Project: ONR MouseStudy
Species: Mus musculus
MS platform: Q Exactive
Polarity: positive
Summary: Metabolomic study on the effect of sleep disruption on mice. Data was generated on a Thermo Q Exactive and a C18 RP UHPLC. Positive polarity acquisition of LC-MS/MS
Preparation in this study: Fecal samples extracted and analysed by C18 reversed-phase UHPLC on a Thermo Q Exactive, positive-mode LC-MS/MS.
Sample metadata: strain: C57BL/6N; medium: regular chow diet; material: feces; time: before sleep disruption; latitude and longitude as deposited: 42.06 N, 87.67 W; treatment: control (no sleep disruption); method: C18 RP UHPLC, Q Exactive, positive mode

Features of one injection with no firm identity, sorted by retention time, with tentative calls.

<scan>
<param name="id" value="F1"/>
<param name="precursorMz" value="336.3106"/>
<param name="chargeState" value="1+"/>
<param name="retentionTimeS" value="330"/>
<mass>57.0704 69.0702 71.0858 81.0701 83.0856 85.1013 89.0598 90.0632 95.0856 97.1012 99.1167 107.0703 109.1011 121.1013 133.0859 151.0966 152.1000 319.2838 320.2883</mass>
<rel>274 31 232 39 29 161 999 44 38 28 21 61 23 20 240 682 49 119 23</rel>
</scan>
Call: [M+NH4]+ of C18H38O4; probably Triethylene Glycol Monododecyl Ether, CCCCCCCCCCCCOCCOCCOCCO or a near isomer. Class: Organooxygen compounds.
Ranked candidates for C18H38O4 [M+NH4]+: Triethylene Glycol Monododecyl Ether, CCCCCCCCCCCCOCCOCCOCCO 79%; 2-[2-[2-(10-methylundecoxy)ethoxy]ethoxy]ethanol, CC(C)CCCCCCCCCOCCOCCOCCO 3%; not listed 18%
Fragment ions: 57.0704 = C4H9+; 71.0858 = C5H11+; 85.1013 = C6H13+; 107.0703 = C4H11O3+; 151.0966 = C6H15O4+; 319.2838 = C18H39O4+

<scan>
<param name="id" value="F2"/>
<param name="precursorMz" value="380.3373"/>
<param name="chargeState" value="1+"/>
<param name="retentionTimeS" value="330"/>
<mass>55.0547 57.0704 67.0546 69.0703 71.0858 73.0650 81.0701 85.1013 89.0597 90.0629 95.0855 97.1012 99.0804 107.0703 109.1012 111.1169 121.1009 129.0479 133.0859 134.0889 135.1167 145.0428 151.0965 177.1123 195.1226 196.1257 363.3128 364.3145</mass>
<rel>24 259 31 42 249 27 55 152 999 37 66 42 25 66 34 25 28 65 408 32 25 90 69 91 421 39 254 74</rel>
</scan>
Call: [M+NH4]+ of C20H42O5; probably 3,6,9,12-Tetraoxatetracosan-1-ol, CCCCCCCCCCCCOCCOCCOCCOCCO or a near isomer. Class: Organooxygen compounds.
Ranked candidates for C20H42O5 [M+NH4]+: 3,6,9,12-Tetraoxatetracosan-1-ol, CCCCCCCCCCCCOCCOCCOCCOCCO 78%; 2-[2-[2-[2-(5-methylundecoxy)ethoxy]ethoxy]ethoxy]ethanol, CCCCCCC(C)CCCCOCCOCCOCCOCCO 5%; not listed 17%
Fragment ions: 57.0704 = C4H9+; 69.0703 = C5H9+; 71.0858 = C5H11+; 81.0701 = C6H9+; 85.1013 = C6H13+; 95.0855 = C7H11+; 97.1012 = C7H13+; 107.0703 = C4H11O3+; 151.0965 = C6H15O4+; 195.1226 = C8H19O5+; 363.3128 = C20H43O5+

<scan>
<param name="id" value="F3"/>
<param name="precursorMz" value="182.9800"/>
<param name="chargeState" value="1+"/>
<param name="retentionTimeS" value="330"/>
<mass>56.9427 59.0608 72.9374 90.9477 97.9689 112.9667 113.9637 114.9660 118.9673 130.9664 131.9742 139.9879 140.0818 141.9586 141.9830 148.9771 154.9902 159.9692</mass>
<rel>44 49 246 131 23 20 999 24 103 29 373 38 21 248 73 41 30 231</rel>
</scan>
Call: Reads as inorganic or metal-containing ion.

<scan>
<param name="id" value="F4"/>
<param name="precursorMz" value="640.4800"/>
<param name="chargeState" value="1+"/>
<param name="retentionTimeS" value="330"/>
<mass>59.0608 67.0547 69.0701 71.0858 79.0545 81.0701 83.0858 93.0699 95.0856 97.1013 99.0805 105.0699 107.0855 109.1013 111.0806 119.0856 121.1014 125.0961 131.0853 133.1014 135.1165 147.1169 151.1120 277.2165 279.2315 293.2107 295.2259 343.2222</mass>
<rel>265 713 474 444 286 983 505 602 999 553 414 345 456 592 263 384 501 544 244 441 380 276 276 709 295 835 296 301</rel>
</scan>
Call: C36H66NO8+; most likely C36H62O8 as [M+NH4]+. No structure assigned.
Fragment ions: 67.0547 = C5H7+; 69.0701 = C5H9+; 71.0858 = C5H11+; 79.0545 = C6H7+; 81.0701 = C6H9+; 83.0858 = C6H11+; 93.0699 = C7H9+; 95.0856 = C7H11+; 97.1013 = C7H13+; 99.0805 = C6H11O+; 105.0699 = C8H9+; 107.0855 = C8H11+; 109.1013 = C8H13+; 111.0806 = C7H11O+; 119.0856 = C9H11+; 125.0961 = C8H13O+; 131.0853 = C10H11+; 135.1165 = C10H15+; 147.1169 = C11H15+; 151.1120 = C10H15O+; 277.2165 = C18H29O2+; 279.2315 = C18H31O2+; 293.2107 = C18H29O3+; 295.2259 = C18H31O3+

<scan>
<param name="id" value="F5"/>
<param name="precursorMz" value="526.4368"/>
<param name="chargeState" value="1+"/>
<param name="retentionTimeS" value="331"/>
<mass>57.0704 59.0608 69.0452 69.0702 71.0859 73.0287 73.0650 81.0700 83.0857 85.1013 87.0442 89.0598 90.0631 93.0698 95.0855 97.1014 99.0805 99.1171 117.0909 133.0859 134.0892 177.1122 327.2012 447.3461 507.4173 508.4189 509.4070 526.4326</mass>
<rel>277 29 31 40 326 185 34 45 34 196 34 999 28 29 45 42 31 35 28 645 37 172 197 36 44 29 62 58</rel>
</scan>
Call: By mass alone: 89.0598 C4H9O2+, 85.1013 C6H13+, 73.0287 C3H5O2+, 71.0859 C5H11+, 57.0704 C4H9+. Often a marker: 89.0598 (polyethylene glycol unit); isomers are possible.

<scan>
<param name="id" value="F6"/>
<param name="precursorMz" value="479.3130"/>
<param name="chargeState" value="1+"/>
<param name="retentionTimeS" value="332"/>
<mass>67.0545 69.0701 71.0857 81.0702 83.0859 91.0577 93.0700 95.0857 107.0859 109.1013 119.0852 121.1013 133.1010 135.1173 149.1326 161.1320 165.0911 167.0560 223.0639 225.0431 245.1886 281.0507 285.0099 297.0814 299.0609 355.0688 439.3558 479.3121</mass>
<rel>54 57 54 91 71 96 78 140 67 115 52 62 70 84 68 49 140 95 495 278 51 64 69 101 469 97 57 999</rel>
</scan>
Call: By mass alone: 161.1320 C12H17+, 149.1326 C11H17+, 135.1173 C10H15+, 119.0852 C9H11+, 109.1013 C8H13+, 107.0859 C8H11+, 95.0857 C7H11+, 93.0700 C7H9+, 83.0859 C6H11+, 81.0702 C6H9+, 71.0857 C5H11+, 69.0701 C5H9+, 67.0545 C5H7+.

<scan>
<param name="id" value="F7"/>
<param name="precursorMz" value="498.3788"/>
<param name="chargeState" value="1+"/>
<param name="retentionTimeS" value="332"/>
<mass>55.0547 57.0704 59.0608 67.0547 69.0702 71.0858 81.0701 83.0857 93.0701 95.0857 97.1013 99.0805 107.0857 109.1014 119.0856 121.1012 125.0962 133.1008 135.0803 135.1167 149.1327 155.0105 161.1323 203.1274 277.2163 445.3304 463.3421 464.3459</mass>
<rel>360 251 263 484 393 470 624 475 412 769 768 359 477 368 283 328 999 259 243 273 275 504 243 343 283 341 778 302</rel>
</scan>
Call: Tentative composition C28H52NO6+.
Fragment ions: 55.0547 = C4H7+; 57.0704 = C4H9+; 67.0547 = C5H7+; 69.0702 = C5H9+; 71.0858 = C5H11+; 81.0701 = C6H9+; 83.0857 = C6H11+; 93.0701 = C7H9+; 95.0857 = C7H11+; 97.1013 = C7H13+; 99.0805 = C6H11O+; 107.0857 = C8H11+; 109.1014 = C8H13+; 119.0856 = C9H11+; 125.0962 = C8H13O+; 135.0803 = C9H11O+; 135.1167 = C10H15+; 149.1327 = C11H17+; 161.1323 = C12H17+; 203.1274 = C10H19O4+; 277.2163 = C18H29O2+; 445.3304 = C28H45O4+; 463.3421 = C28H47O5+

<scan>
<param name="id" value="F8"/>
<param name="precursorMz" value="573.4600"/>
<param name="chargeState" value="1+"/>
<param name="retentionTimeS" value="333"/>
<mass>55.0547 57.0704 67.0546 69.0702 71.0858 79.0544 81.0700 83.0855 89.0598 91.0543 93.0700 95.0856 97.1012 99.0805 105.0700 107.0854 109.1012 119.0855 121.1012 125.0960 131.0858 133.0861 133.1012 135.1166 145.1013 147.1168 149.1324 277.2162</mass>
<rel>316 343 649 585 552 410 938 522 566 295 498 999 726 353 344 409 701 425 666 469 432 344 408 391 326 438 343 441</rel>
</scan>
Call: By mass alone: 149.1324 C11H17+, 147.1168 C11H15+, 145.1013 C11H13+, 135.1166 C10H15+, 131.0858 C10H11+, 119.0855 C9H11+, 109.1012 C8H13+, 107.0854 C8H11+, 105.0700 C8H9+, 97.1012 C7H13+, 95.0856 C7H11+, 93.0700 C7H9+, 91.0543 C7H7+, 89.0598 C4H9O2+, 83.0855 C6H11+, 81.0700 C6H9+, 79.0544 C6H7+, 71.0858 C5H11+, 69.0702 C5H9+, 67.0546 C5H7+, 57.0704 C4H9+, 55.0547 C4H7+. Often a marker: 91.0543 (benzyl or tropylium), 89.0598 (polyethylene glycol unit); isomers are possible.

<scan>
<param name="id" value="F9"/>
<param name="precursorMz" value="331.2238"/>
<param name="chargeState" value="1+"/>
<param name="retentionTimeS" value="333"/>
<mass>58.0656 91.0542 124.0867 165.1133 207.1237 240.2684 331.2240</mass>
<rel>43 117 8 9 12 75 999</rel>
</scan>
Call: The ion is C19H32NaO3+. Another ion of the same compound would help confirm this.

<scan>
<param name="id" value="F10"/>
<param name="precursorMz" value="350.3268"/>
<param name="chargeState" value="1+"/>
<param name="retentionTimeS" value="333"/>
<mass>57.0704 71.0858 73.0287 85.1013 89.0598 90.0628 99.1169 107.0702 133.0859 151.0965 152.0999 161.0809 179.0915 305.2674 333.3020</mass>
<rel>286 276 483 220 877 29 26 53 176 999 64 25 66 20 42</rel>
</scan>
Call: [M+NH4]+ of C19H40O4; a weak lead is 2-[2-(2-tridecoxyethoxy)ethoxy]ethanol, CCCCCCCCCCCCCOCCOCCOCCO or something close to it. Class: Organooxygen compounds.
Ranked candidates for C19H40O4 [M+NH4]+: 2-[2-(2-tridecoxyethoxy)ethoxy]ethanol, CCCCCCCCCCCCCOCCOCCOCCO 64%; 2-[2-[2-(11-methyldodecoxy)ethoxy]ethoxy]ethanol, CC(C)CCCCCCCCCCOCCOCCOCCO 3%; not listed 33%
Fragment ions: 57.0704 = C4H9+; 71.0858 = C5H11+; 73.0287 = C3H5O2+; 85.1013 = C6H13+; 107.0702 = C4H11O3+; 151.0965 = C6H15O4+; 333.3020 = C19H41O4+

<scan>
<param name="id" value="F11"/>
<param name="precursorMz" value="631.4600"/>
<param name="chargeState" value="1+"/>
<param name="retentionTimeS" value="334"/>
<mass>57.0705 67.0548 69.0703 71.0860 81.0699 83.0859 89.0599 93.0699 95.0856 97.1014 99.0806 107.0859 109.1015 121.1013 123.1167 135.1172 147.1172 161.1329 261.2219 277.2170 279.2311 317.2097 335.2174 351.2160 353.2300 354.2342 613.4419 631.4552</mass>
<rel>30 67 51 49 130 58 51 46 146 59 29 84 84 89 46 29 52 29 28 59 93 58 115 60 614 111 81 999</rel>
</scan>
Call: By mass alone: 147.1172 C11H15+, 123.1167 C9H15+, 109.1015 C8H13+, 107.0859 C8H11+, 97.1014 C7H13+, 95.0856 C7H11+, 93.0699 C7H9+, 89.0599 C4H9O2+, 83.0859 C6H11+, 81.0699 C6H9+, 71.0860 C5H11+, 69.0703 C5H9+, 67.0548 C5H7+. Ranked ion formulas (unconfirmed): C38H63O7+ (score 0.17, explains 89%).

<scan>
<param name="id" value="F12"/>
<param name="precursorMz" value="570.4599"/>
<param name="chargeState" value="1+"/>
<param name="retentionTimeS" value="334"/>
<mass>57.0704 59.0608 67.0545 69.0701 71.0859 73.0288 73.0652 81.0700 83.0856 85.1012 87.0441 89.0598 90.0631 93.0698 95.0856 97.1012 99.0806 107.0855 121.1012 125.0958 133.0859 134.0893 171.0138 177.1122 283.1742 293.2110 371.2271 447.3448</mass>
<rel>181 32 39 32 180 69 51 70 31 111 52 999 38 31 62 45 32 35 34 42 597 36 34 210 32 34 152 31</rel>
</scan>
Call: [M+NH4]+ of C29H60O9; a weak lead is CCCCCCCCCCCCCOCCOCCOCCOCCOCCOCCOCCOCCO or something close to it. Class: Organooxygen compounds.
Ranked candidates for C29H60O9 [M+NH4]+: CCCCCCCCCCCCCOCCOCCOCCOCCOCCOCCOCCOCCO 52%; CC(C)CCCCCCCCCCOCCOCCOCCOCCOCCOCCOCCOCCO 5%; CCCCCCCCCCCC(C)OCCOCCOCCOCCOCCOCCOCCOCCO 4%; not listed 39%
Fragment ions: 57.0704 = C4H9+; 71.0859 = C5H11+; 73.0288 = C3H5O2+; 73.0652 = C4H9O+; 81.0700 = C6H9+; 85.1012 = C6H13+; 87.0441 = C4H7O2+; 89.0598 = C4H9O2+; 95.0856 = C7H11+; 97.1012 = C7H13+; 125.0958 = C8H13O+; 177.1122 = C8H17O4+; 371.2271 = C16H35O9+

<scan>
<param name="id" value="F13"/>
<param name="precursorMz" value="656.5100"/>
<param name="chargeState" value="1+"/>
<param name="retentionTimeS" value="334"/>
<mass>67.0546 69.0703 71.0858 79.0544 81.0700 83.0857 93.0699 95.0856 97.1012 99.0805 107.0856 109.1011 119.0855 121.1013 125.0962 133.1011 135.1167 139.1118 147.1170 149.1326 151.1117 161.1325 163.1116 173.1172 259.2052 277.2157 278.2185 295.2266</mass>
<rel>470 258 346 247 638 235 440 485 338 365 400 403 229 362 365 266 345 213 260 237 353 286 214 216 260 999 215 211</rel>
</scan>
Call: C37H70NO8+; most likely C37H66O8 as [M+NH4]+. No structure assigned.
Fragment ions: 67.0546 = C5H7+; 69.0703 = C5H9+; 71.0858 = C5H11+; 79.0544 = C6H7+; 81.0700 = C6H9+; 83.0857 = C6H11+; 93.0699 = C7H9+; 95.0856 = C7H11+; 97.1012 = C7H13+; 99.0805 = C6H11O+; 107.0856 = C8H11+; 109.1011 = C8H13+; 119.0855 = C9H11+; 125.0962 = C8H13O+; 135.1167 = C10H15+; 139.1118 = C9H15O+; 147.1170 = C11H15+; 149.1326 = C11H17+; 151.1117 = C10H15O+; 161.1325 = C12H17+; 163.1116 = C11H15O+; 173.1172 = C9H17O3+; 259.2052 = C18H27O+; 277.2157 = C18H29O2+; 295.2266 = C18H31O3+

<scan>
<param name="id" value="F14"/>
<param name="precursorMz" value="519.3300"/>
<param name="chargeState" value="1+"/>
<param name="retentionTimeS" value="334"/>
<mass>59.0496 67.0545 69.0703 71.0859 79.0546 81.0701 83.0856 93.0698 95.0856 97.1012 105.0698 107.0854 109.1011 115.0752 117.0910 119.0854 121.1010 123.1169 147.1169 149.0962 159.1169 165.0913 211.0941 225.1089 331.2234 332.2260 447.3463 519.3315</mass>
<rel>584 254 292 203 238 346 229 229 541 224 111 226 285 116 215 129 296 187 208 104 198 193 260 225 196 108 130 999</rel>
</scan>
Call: Tentative composition C28H48NaO7+. Another ion of the same compound would help confirm this.
Fragment ions: 59.0496 = C3H7O+; 67.0545 = C5H7+; 69.0703 = C5H9+; 71.0859 = C5H11+; 79.0546 = C6H7+; 81.0701 = C6H9+; 83.0856 = C6H11+; 93.0698 = C7H9+; 95.0856 = C7H11+; 97.1012 = C7H13+; 105.0698 = C8H9+; 107.0854 = C8H11+; 109.1011 = C8H13+; 115.0752 = C6H11O2+; 117.0910 = C6H13O2+; 119.0854 = C9H11+; 123.1169 = C9H15+; 147.1169 = C11H15+; 149.0962 = C10H13O+; 159.1169 = C12H15+; 165.0913 = C10H13O2+; 211.0941 = C9H16NaO4+; 225.1089 = C10H18NaO4+; 331.2234 = C19H32NaO3+; 519.3315 = precursor

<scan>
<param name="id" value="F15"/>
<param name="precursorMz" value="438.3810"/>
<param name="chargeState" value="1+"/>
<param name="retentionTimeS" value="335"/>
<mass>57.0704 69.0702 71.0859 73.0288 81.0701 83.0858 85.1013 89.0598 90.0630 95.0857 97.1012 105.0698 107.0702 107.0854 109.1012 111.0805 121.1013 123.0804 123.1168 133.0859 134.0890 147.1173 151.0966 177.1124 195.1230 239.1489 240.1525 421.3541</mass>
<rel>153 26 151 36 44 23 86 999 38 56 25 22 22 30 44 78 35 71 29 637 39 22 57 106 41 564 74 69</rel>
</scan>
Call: C23H52NO6+; most likely C23H48O6 as [M+NH4]+. No structure assigned. Class: Organooxygen compounds.
Ranked candidates for C23H48O6 [M+NH4]+: 2-[2-[2-[2-(2-tridecoxyethoxy)ethoxy]ethoxy]ethoxy]ethanol, CCCCCCCCCCCCCOCCOCCOCCOCCOCCO 13%; CCCCCCCCCCCC(C)OCCOCCOCCOCCOCCO (in silico) 8%; CCCCCCCC(CCCCC)OCCOCCOCCOCCOCCO 3%; not listed 76%
Fragment ions: 57.0704 = C4H9+; 71.0859 = C5H11+; 81.0701 = C6H9+; 85.1013 = C6H13+; 95.0857 = C7H11+; 109.1012 = C8H13+; 111.0805 = C7H11O+; 123.0804 = C8H11O+; 151.0966 = C6H15O4+; 195.1230 = C8H19O5+; 239.1489 = C10H23O6+; 421.3541 = C23H49O6+

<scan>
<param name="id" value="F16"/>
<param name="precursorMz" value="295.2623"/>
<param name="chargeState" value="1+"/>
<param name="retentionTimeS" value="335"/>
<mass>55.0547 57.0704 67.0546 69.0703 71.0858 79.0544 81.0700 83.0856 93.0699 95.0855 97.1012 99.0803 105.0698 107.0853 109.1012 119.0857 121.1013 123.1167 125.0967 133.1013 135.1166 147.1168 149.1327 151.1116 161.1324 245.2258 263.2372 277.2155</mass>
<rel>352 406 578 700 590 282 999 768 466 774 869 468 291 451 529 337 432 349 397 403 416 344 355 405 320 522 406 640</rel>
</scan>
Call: A weak lead: FA 18:1;O methyl ester, C19H36O3, [M+H-H2O]+.
Fragment ions: 55.0547 = C4H7+; 57.0704 = C4H9+; 67.0546 = C5H7+; 69.0703 = C5H9+; 71.0858 = C5H11+; 79.0544 = C6H7+; 81.0700 = C6H9+; 83.0856 = C6H11+; 93.0699 = C7H9+; 95.0855 = C7H11+; 97.1012 = C7H13+; 99.0803 = C6H11O+; 105.0698 = C8H9+; 107.0853 = C8H11+; 109.1012 = C8H13+; 119.0857 = C9H11+; 123.1167 = C9H15+; 125.0967 = C8H13O+; 135.1166 = C10H15+; 147.1168 = C11H15+; 149.1327 = C11H17+; 151.1116 = C10H15O+; 161.1324 = C12H17+; 245.2258 = C18H29+; 263.2372 = C18H31O+

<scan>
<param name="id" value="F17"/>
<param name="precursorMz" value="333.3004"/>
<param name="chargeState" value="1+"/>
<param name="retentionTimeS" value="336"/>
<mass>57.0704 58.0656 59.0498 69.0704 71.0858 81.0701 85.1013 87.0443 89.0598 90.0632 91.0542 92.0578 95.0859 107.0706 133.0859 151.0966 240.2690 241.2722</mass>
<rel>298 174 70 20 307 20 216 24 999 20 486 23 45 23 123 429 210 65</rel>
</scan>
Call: [M+H]+ of C19H40O4; a weak lead is 2-[2-(2-tridecoxyethoxy)ethoxy]ethanol, CCCCCCCCCCCCCOCCOCCOCCO or something close to it. Class: Organooxygen compounds.
Ranked candidates for C19H40O4 [M+H]+: 2-[2-(2-tridecoxyethoxy)ethoxy]ethanol, CCCCCCCCCCCCCOCCOCCOCCO 56%; 2-[2-[2-(11-methyldodecoxy)ethoxy]ethoxy]ethanol, CC(C)CCCCCCCCCCOCCOCCOCCO 6%; not listed 38%
Fragment ions: 57.0704 = C4H9+; 59.0498 = C3H7O+; 71.0858 = C5H11+; 85.1013 = C6H13+; 91.0542 = C7H7+; 95.0859 = C7H11+; 151.0966 = C6H15O4+

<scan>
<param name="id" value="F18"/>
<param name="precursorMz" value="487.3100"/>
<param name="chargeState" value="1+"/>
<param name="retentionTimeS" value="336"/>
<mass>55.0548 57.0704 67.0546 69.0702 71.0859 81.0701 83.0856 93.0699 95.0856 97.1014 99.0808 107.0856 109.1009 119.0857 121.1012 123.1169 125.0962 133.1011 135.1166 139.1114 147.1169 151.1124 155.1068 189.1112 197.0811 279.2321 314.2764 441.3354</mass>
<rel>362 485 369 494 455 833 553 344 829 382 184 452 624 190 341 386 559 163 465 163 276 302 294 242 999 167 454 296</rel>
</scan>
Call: By mass alone: 151.1124 C10H15O+, 147.1169 C11H15+, 135.1166 C10H15+, 123.1169 C9H15+, 119.0857 C9H11+, 109.1009 C8H13+, 107.0856 C8H11+, 97.1014 C7H13+, 95.0856 C7H11+, 93.0699 C7H9+, 83.0856 C6H11+, 81.0701 C6H9+, 71.0859 C5H11+, 69.0702 C5H9+, 67.0546 C5H7+, 57.0704 C4H9+, 55.0548 C4H7+. Ranked ion formulas (unconfirmed): C22H47O11+ (score 0.30, explains 91%).

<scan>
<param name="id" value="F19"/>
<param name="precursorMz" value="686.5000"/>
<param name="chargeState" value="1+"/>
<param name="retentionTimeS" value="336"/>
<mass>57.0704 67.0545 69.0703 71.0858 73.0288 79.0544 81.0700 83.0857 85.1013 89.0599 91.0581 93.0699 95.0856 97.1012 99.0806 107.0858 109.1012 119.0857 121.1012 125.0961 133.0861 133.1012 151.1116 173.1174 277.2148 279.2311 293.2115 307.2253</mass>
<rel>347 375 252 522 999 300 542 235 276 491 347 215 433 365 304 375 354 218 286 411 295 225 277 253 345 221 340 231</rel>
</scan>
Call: C34H72NO12+; most likely C34H68O12 as [M+NH4]+. No structure assigned. Class: Carboxylic acids and derivatives. A better scan would help confirm this.
Ranked candidates for C34H68O12 [M+NH4]+: CCCCCCCCCCCCCOCCOCCOCCOCCOCCOCCOCCOCCOCCOCCC(=O)O 14%; CCCCCCCCCCCCCOCCOCCOCCOCCOCCOCCOCCOCCOCCOCCOC=O (in silico) 10%; not listed 76%
Fragment ions: 57.0704 = C4H9+; 67.0545 = C5H7+; 69.0703 = C5H9+; 71.0858 = C5H11+; 73.0288 = C3H5O2+; 79.0544 = C6H7+; 81.0700 = C6H9+; 83.0857 = C6H11+; 85.1013 = C6H13+; 89.0599 = C4H9O2+; 93.0699 = C7H9+; 95.0856 = C7H11+; 97.1012 = C7H13+; 99.0806 = C6H11O+; 107.0858 = C8H11+; 109.1012 = C8H13+; 119.0857 = C9H11+; 125.0961 = C8H13O+; 151.1116 = C10H15O+; 173.1174 = C9H17O3+; 277.2148 = C18H29O2+; 279.2311 = C18H31O2+; 293.2115 = C18H29O3+; 307.2253 = C19H31O3+
